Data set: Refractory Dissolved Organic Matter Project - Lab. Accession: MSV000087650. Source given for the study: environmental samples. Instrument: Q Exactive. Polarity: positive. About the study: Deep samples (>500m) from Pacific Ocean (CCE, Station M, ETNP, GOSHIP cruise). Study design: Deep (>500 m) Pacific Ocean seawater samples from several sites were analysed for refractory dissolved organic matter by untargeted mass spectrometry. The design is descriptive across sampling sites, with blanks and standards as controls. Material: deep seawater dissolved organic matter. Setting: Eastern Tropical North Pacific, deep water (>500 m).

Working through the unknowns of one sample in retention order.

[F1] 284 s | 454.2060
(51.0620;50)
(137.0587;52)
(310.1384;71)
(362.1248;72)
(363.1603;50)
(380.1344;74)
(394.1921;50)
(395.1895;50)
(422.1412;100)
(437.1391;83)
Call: Ion formula probably C22H32NO9+. Another ion of the same compound would help confirm this.

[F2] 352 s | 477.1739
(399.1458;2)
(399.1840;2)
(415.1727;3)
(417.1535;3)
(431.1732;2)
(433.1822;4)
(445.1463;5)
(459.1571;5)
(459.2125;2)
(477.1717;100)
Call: Mass differences fit CH4O to 445.1463, CO2 to 433.1822.

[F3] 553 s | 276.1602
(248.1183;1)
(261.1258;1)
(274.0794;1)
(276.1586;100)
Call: Ion formula probably C16H22NO3+. This scan alone may not settle the call.
